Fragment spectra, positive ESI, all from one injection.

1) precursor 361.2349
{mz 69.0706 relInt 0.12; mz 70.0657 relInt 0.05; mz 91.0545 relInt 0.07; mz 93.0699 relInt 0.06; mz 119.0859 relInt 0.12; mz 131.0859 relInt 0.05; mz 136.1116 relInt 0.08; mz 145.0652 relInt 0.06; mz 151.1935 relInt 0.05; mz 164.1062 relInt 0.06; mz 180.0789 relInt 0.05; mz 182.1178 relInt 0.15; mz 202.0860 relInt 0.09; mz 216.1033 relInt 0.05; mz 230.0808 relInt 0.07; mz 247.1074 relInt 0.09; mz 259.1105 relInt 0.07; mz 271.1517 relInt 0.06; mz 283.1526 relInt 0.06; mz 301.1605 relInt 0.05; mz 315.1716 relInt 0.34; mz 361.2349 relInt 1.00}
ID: Low-mass fragments fit 131.0859 C10H11+, 119.0859 C9H11+, 93.0699 C7H9+, 91.0545 C7H7+, 70.0657 C4H8N+, 69.0706 C5H9+. Retention 4.2 min.

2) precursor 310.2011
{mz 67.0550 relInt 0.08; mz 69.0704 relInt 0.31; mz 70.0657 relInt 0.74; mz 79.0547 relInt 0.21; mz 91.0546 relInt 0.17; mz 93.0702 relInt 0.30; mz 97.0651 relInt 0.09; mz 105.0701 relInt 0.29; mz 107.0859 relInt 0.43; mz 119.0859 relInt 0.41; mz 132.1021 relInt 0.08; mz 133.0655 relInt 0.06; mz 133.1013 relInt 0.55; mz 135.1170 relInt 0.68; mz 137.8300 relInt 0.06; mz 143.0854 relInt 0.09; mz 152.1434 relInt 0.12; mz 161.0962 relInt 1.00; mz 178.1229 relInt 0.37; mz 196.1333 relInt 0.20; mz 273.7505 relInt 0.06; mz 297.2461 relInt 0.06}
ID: Likely formula C17H27NO4 ([M+H]+, ion C17H28NO4+). Retention 4.2 min.
Peak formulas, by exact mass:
67.0550 C5H7+
69.0704 C5H9+
70.0657 C4H8N+
79.0547 C6H7+
91.0546 C7H7+
93.0702 C7H9+
97.0651 C6H9O+
105.0701 C8H9+
107.0859 C8H11+
119.0859 C9H11+
132.1021 C6H14NO2+
133.0655 C9H9O+
133.1013 C10H13+
135.1170 C10H15+
143.0854 C11H11+
152.1434 C10H18N+
161.0962 C11H13O+
178.1229 C11H16NO+
196.1333 C11H18NO2+

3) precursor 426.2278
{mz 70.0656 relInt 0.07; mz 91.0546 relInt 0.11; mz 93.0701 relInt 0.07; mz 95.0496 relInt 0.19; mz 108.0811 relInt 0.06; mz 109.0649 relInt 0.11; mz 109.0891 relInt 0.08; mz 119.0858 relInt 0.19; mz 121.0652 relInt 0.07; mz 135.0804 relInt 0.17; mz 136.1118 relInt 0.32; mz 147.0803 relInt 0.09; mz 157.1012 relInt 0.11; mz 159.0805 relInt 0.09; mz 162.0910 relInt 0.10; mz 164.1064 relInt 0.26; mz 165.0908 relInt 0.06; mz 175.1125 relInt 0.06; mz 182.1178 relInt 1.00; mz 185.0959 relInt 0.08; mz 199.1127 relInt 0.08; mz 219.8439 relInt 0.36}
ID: Low-mass fragments fit 157.1012 C12H13+, 147.0803 C10H11O+, 136.1118 C9H14N+, 135.0804 C9H11O+, 121.0652 C8H9O+, 119.0858 C9H11+, 109.0649 C7H9O+, 108.0811 C7H10N+, 95.0496 C6H7O+, 93.0701 C7H9+, 91.0546 C7H7+, 70.0656 C4H8N+. Retention 4.3 min.

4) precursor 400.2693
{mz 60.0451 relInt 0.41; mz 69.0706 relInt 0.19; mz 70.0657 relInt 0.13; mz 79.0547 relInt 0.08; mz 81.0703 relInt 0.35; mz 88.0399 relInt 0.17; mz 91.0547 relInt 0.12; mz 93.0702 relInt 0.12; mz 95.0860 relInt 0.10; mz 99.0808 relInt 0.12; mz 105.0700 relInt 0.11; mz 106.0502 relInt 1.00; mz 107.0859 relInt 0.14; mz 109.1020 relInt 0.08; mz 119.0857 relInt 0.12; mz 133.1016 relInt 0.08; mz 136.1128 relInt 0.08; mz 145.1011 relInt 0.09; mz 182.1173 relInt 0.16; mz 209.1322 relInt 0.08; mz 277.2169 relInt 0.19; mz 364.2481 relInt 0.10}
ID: Likely formula C21H37NO6 ([M+H]+, ion C21H38NO6+). Retention 4.3 min.
Peak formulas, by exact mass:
60.0451 C2H6NO+
69.0706 C5H9+
70.0657 C4H8N+
79.0547 C6H7+
81.0703 C6H9+
88.0399 C3H6NO2+
91.0547 C7H7+
93.0702 C7H9+
95.0860 C7H11+
99.0808 C6H11O+
105.0700 C8H9+
106.0502 C3H8NO3+
107.0859 C8H11+
109.1020 C8H13+
119.0857 C9H11+
133.1016 C10H13+
136.1128 C9H14N+
145.1011 C11H13+
182.1173 C10H16NO2+
209.1322 C16H17+
277.2169 C18H29O2+
364.2481 C21H34NO4+ loss of 2 H2O

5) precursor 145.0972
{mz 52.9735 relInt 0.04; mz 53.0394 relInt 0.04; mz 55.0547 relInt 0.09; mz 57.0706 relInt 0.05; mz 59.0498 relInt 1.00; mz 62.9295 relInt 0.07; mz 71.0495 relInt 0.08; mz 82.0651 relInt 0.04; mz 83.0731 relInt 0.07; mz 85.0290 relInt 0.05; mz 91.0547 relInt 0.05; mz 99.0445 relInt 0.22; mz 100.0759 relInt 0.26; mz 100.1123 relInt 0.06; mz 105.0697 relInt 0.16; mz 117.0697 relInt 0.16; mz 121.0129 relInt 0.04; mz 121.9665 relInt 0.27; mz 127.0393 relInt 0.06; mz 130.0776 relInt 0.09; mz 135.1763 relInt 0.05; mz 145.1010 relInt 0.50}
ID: Precursor loses CH3NO to 100.0759. Low-mass fragments fit 100.0759 C5H10NO+, 99.0445 C5H7O2+, 71.0495 C4H7O+, 59.0498 C3H7O+, 55.0547 C4H7+. Formula candidates: C6H13N2O2+, score 0.28. Retention 4.3 min.

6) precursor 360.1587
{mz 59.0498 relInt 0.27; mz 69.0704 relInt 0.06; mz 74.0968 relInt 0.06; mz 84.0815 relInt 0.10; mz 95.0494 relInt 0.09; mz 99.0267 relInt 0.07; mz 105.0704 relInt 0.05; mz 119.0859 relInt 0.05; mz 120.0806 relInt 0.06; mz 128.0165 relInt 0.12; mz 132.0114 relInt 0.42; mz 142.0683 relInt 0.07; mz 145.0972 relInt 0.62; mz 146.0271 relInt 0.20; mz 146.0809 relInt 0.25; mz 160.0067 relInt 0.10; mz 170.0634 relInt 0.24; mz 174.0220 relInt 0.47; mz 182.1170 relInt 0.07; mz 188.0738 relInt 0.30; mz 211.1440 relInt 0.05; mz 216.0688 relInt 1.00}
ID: Formula candidates: C15H26N3O5S+, score 0.60. Top candidate: [M+H]+ of C15H25N3O5S. Under C15H26N3O5S+: peaks explained: 216.0688 C9H14NO3S+, 211.1440 C11H19N2O2+, 188.0738 C8H14NO2S+, 182.1170 C10H16NO2+, 174.0220 C6H8NO3S+, 170.0634 C8H12NOS+, 160.0067 C5H6NO3S+, 146.0809 C6H12NO3+, 146.0271 C5H8NO2S+, 145.0972 C6H13N2O2+, 142.0683 C7H12NS+, 132.0114 C4H6NO2S+, 128.0165 C5H6NOS+, 120.0806 C8H10N+, 119.0859 C9H11+, 105.0704 C8H9+, 99.0267 C5H7S+, 95.0494 C6H7O+, 84.0815 C5H10N+, 74.0968 C4H12N+, 69.0704 C5H9+, 59.0498 C3H7O+. Retention 4.4 min.

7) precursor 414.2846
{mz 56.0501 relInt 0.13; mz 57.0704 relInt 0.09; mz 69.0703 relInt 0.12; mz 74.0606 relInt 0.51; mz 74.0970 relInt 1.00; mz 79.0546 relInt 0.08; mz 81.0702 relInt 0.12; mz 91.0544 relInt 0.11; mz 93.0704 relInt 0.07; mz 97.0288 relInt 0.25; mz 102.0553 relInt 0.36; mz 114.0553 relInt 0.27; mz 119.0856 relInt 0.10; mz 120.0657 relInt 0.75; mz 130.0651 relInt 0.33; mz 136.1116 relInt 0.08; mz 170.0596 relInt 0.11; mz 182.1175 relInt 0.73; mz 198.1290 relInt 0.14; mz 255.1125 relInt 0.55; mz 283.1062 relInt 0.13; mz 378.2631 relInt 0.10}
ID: Likely formula C22H39NO6 ([M+H]+, ion C22H40NO6+). Class: Carboxylic acids and derivatives. Retention 4.4 min.
Peak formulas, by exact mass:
56.0501 C3H6N+
57.0704 C4H9+
69.0703 C5H9+
74.0606 C3H8NO+
74.0970 C4H12N+
79.0546 C6H7+
81.0702 C6H9+
91.0544 C7H7+
93.0704 C7H9+
97.0288 C5H5O2+
102.0553 C4H8NO2+
114.0553 C5H8NO2+
119.0856 C9H11+
120.0657 C4H10NO3+
130.0651 C9H8N+
136.1116 C9H14N+
170.0596 C11H8NO+
182.1175 C10H16NO2+
198.1290 C14H16N+

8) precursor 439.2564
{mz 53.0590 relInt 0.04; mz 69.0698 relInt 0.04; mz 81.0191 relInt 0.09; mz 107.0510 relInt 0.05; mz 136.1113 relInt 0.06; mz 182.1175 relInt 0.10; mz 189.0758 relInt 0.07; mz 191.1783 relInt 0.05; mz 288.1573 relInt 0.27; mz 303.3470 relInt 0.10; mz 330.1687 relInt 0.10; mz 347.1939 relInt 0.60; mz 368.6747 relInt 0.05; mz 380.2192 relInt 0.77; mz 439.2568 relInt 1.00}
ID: Low-mass fragments fit 69.0698 C5H9+. Formula candidates: C24H36N2NaO4+, score 0.12. Retention 4.4 min.

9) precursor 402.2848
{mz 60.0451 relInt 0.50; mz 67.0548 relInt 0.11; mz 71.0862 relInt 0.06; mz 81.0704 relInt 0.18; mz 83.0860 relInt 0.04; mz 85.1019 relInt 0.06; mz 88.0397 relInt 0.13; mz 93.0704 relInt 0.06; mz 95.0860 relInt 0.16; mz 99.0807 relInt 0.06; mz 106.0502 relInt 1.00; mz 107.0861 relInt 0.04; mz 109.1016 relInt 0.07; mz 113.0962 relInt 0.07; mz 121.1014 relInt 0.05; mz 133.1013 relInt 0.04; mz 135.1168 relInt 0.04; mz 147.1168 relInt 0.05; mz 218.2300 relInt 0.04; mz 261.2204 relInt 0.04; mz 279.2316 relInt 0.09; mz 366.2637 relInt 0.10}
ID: Likely formula C21H39NO6 ([M+H]+, ion C21H40NO6+). Retention 4.4 min.
Peak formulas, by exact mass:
60.0451 C2H6NO+
67.0548 C5H7+
71.0862 C5H11+
81.0704 C6H9+
85.1019 C6H13+
88.0397 C3H6NO2+
93.0704 C7H9+
95.0860 C7H11+
99.0807 C6H11O+
106.0502 C3H8NO3+
107.0861 C8H11+
109.1016 C8H13+
113.0962 C7H13O+
121.1014 C9H13+
133.1013 C10H13+
147.1168 C11H15+
279.2316 C18H31O2+
366.2637 C21H36NO4+ loss of 2 H2O

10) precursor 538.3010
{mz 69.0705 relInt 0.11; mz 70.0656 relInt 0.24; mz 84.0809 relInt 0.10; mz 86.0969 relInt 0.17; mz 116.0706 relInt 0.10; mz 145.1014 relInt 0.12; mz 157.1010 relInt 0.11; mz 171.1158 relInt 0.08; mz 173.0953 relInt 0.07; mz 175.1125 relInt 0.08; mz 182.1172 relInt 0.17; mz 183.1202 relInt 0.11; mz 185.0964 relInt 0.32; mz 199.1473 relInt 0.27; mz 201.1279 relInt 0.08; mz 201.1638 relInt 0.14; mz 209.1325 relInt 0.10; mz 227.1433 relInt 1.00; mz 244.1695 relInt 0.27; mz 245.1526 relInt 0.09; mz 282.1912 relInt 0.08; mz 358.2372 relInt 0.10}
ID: Formula candidates: C28H44NO9+, score 0.80. Under C28H44NO9+: fragment formulas: 358.2372 C22H32NO3+, 282.1912 C12H28NO6+, 244.1695 C16H22NO+, 227.1433 C16H19O+, 209.1325 C16H17+, 201.1638 C15H21+, 201.1279 C14H17O+, 185.0964 C13H13O+, 182.1172 C10H16NO2+, 175.1125 C12H15O+, 157.1010 C12H13+, 145.1014 C11H13+, 69.0705 C5H9+. Retention 4.5 min.

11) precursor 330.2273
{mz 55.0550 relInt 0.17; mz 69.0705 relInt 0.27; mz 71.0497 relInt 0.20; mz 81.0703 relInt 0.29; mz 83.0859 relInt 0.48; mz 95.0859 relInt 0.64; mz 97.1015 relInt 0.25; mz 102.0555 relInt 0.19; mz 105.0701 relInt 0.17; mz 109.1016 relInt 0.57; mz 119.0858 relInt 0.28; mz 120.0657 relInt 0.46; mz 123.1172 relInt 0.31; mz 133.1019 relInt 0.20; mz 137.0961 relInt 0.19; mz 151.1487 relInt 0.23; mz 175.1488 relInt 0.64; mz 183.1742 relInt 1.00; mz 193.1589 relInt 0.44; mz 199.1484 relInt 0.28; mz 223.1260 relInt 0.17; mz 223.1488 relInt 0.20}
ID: Likely formula C17H31NO5 ([M+H]+, ion C17H32NO5+). Retention 4.6 min.
Peak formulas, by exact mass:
55.0550 C4H7+
69.0705 C5H9+
71.0497 C4H7O+
81.0703 C6H9+
83.0859 C6H11+
95.0859 C7H11+
97.1015 C7H13+
102.0555 C4H8NO2+
105.0701 C8H9+
109.1016 C8H13+
119.0858 C9H11+
120.0657 C4H10NO3+
123.1172 C9H15+
133.1019 C10H13+
137.0961 C9H13O+
151.1487 C11H19+
175.1488 C13H19+
183.1742 C12H23O+
193.1589 C13H21O+
199.1484 C15H19+

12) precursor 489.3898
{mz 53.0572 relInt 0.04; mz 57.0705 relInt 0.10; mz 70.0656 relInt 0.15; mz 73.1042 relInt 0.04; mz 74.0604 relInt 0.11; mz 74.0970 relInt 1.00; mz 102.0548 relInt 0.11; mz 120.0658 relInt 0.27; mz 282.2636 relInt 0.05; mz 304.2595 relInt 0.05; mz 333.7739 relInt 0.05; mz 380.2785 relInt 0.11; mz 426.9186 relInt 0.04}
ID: Formula candidates: C26H53N2O6+, score 0.56. Under C26H53N2O6+: fragment formulas: 120.0658 C4H10NO3+, 102.0548 C4H8NO2+, 74.0970 C4H12N+, 74.0604 C3H8NO+, 70.0656 C4H8N+, 57.0705 C4H9+. Retention 4.6 min.

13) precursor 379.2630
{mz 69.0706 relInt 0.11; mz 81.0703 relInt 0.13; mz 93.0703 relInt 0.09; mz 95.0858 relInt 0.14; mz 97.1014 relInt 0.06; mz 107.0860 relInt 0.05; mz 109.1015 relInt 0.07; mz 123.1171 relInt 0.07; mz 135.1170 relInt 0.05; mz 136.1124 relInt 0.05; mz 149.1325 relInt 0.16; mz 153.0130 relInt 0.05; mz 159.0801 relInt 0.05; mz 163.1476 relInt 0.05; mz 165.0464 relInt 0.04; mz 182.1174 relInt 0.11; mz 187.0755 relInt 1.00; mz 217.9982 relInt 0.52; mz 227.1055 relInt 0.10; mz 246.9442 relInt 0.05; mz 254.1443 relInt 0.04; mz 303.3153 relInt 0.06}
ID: Likely formula C26H34O2 ([M+H]+, ion C26H35O2+). Class: Prenol lipids. Retention 4.7 min.
Ranked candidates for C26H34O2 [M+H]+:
CC(C)=CCCC(C)=CCCC(C)=CCc1c(C)c(O)c2ccccc2c1O: 0.45
CC(C)=CCCC(C)=CCCC1(C)CCc2c(C)c(O)c3ccccc3c2O1: 0.11
something else: 0.44
Peak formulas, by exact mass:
69.0706 C5H9+
81.0703 C6H9+
93.0703 C7H9+
95.0858 C7H11+
97.1014 C7H13+
107.0860 C8H11+
109.1015 C8H13+
123.1171 C9H15+
135.1170 C10H15+
149.1325 C11H17+
159.0801 C11H11O+
163.1476 C12H19+
187.0755 C12H11O2+

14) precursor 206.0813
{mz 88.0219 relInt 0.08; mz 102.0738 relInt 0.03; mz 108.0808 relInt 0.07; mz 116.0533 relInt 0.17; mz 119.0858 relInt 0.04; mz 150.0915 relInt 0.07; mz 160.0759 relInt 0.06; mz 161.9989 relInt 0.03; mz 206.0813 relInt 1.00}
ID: Tentative composition C11H12NO3+. This spectrum alone may not be enough to confirm it. Retention 5.0 min.

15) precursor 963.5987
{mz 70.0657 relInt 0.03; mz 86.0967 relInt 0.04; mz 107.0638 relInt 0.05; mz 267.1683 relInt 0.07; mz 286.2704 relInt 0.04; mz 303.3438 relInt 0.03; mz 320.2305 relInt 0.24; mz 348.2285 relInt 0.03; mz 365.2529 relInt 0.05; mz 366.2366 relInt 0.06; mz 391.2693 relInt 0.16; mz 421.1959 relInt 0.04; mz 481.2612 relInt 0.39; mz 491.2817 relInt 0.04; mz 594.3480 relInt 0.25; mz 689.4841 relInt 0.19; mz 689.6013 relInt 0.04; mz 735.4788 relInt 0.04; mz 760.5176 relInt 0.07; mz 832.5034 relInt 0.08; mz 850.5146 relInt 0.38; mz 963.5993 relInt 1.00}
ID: Low-mass fragments fit 86.0967 C5H12N+, 70.0657 C4H8N+. Retention 5.9 min.

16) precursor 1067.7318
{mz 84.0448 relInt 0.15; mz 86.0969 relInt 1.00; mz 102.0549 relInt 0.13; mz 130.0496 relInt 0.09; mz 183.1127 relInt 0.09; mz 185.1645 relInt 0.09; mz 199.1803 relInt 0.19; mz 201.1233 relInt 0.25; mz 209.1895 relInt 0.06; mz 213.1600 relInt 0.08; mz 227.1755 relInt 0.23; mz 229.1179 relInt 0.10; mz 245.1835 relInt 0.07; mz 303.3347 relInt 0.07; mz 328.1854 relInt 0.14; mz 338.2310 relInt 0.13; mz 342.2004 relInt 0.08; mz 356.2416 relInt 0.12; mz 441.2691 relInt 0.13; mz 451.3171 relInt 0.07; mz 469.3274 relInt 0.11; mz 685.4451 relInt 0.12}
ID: [M+NH4]+ of C54H95N7O13; a weak lead is CCC(C)CCCCCCCCCC1CC(=O)NC(CC(=O)O)C(=O)NC(CC(C)C)C(=O)NC(CC(C)C)C(=O)NC(C(C)C)C(=O)NC(CCC(=O)O)C(=O)NC(CC(C)C)C(=O)NC(CC(C)C)C(=O)O1 or something close to it. Class: Peptidomimetics. Retention 6.2 min.
Ranked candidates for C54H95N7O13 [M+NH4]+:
Surfactin D, CC(C)CCCCCCCCCCC1CC(=O)NC(CCC(=O)O)C(=O)NC(CC(C)C)C(=O)NC(CC(C)C)C(=O)NC(C(C)C)C(=O)NC(CC(=O)O)C(=O)NC(CC(C)C)C(=O)NC(CC(C)C)C(=O)O1: 0.15
CCC(C)CCCCCCCCCC1CC(=O)NC(CC(=O)O)C(=O)NC(CC(C)C)C(=O)NC(CC(C)C)C(=O)NC(C(C)C)C(=O)NC(CCC(=O)O)C(=O)NC(CC(C)C)C(=O)NC(CC(C)C)C(=O)O1: 0.09
CCCCCCCCCCCCCC1CC(=O)NC(CCC(=O)O)C(=O)NC(CC(C)C)C(=O)NC(CC(C)C)C(=O)NC(C(C)C)C(=O)NC(CC(=O)O)C(=O)NC(CC(C)C)C(=O)NC(CC(C)C)C(=O)O1 (in silico): 0.03
something else: 0.73
Peak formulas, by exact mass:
84.0448 C4H6NO+
86.0969 C5H12N+
102.0549 C4H8NO2+
130.0496 C5H8NO3+
183.1127 C9H15N2O2+
185.1645 C10H21N2O+
199.1803 C11H23N2O+
201.1233 C9H17N2O3+
209.1895 C14H25O+
213.1600 C11H21N2O2+
227.1755 C12H23N2O2+
229.1179 C10H17N2O4+
245.1835 C8H21N8O+
338.2310 C15H28N7O2+
356.2416 C15H30N7O3+
451.3171 C25H43N2O5+
469.3274 C25H45N2O6+

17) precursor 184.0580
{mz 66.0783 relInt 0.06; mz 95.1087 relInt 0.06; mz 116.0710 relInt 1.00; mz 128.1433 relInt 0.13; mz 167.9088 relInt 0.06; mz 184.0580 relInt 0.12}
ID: Tentative composition C6H11NNaO4+. Retention 8.1 min.
Ranked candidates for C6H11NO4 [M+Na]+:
Glutamic acid gamma methyl ester, COC(=O)CCC(N)C(=O)O: 0.34
something else: 0.66
Peak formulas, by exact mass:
116.0710 C5H10NO2+ loss of CHNaO2
184.0580 precursor

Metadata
Listed for the study as a whole: Botrytis cinerea, Bacillus subtilis
MS platform: Q Exactive HF
Sample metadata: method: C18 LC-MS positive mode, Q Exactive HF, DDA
Data set: Botrytis-Bacillus - Interaction
Keywords: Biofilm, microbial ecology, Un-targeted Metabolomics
